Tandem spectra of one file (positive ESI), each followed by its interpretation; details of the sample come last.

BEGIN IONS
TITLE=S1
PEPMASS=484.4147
82.065 65 C5H8N+
108.081 49 C7H10N+
200.143 100 C14H18N+
END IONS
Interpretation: Ion formula C32H54NO2+; adduct and structure open. A better scan would help confirm this. (p = 0.92).

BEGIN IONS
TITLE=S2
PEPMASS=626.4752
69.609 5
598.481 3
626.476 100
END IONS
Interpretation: Ion formula C37H65NNaO5+; adduct and structure open. This ion alone may not settle the call.

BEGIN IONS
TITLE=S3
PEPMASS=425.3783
407.367 17 C30H47+ (H2O lost)
408.370 5
425.378 100 C30H49O+ (precursor)
END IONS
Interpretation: Best ion formula, uncertain: C30H49O+. (p = 0.73).

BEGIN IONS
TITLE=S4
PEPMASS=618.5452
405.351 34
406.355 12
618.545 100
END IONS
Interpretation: Ion formula C39H72NO4+; adduct and structure open. A better scan would help confirm this.

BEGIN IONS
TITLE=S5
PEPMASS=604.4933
391.284 100 C24H39O4+
392.288 28
604.493 93 C37H66NO5+ (precursor)
END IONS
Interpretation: Best ion formula, uncertain: C37H66NO5+. A better scan would help confirm this. (p = 0.72).

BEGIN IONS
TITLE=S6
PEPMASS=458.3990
69.070 62 C5H9+
81.070 100 C6H9+
95.086 64 C7H11+
END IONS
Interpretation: Ion formula C30H52NO2+; adduct and structure open. (p = 0.98).

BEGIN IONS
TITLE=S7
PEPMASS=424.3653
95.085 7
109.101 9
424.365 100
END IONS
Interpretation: Ion formula C30H47O+; adduct and structure open. What was isolated is the M+1 isotope of that ion. (p = 0.98).

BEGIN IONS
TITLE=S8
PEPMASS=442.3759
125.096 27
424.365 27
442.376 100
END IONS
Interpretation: Ion formula C30H49O2+; adduct and structure open. What was isolated is the M+1 isotope of that ion. (p = 0.98).

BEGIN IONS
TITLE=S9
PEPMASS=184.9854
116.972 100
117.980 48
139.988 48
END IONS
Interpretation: Likely inorganic or metal-containing ion. A better scan would help confirm this. (p = 0.78).

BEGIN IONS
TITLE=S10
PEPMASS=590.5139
460.415 5 C30H54NO2+
461.418 1
590.514 100 C37H68NO4+ (precursor)
END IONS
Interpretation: Best ion formula, uncertain: C37H68NO4+. A better scan would help confirm this. (p = 0.86).

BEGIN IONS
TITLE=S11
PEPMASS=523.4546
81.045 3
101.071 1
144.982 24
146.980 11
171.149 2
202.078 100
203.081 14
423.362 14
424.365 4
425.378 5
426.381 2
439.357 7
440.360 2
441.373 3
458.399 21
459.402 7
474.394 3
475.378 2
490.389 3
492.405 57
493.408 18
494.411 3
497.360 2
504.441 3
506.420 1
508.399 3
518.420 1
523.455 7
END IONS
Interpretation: Best ion formula, uncertain: C32H60NO4+. What was isolated is the M+1 isotope of that ion.

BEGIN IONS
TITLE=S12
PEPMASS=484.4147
183.117 41 C14H15+
200.143 100 C14H18N+
466.404 89 C32H52NO+ (H2O lost)
END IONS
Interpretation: Ion formula C32H54NO2+; adduct and structure open. (p = 0.94).

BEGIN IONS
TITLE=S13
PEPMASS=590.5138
82.065 66 C5H8N+
94.065 67 C6H8N+
572.503 100 C37H66NO3+ (H2O lost)
END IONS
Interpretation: C37H68NO4+; most likely C37H67NO4 as [M+H]+. No structure assigned. A better scan would help confirm this. (p = 0.86).

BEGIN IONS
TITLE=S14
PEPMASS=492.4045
59.049 100 C3H7O+
81.070 19 C6H9+
492.402 20 C30H54NO4+ (precursor)
END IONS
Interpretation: Ion formula C30H54NO4+; adduct and structure open. A better scan would help confirm this. (p = 0.95).

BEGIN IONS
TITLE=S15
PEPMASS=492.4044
59.049 100 C3H7O+
81.070 41 C6H9+
109.101 31 C8H13+
END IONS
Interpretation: Ion formula C30H54NO4+; adduct and structure open. A better scan would help confirm this. (p = 0.95).

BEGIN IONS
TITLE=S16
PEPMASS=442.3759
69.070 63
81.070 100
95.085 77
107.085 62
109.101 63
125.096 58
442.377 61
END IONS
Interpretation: Ion formula C30H49O2+; adduct and structure open. What was isolated is the M+1 isotope of that ion. (p = 0.98).

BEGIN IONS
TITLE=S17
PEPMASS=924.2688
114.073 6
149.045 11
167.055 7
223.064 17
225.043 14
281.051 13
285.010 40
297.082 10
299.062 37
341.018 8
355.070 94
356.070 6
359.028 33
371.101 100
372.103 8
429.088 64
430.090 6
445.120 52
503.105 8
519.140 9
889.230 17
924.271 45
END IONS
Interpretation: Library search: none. Formula: undetermined. Losses from the precursor: H2O + NH3 to 889.230. Fragments with one fitting formula: 149.045 C5H9O5+.

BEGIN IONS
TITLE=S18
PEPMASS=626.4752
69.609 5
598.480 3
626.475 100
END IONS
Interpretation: Ion formula C37H65NNaO5+; adduct and structure open. This ion alone may not settle the call.

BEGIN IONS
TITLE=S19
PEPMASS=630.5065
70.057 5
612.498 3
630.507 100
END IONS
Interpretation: Best ion formula, uncertain: C37H69NNaO5+.
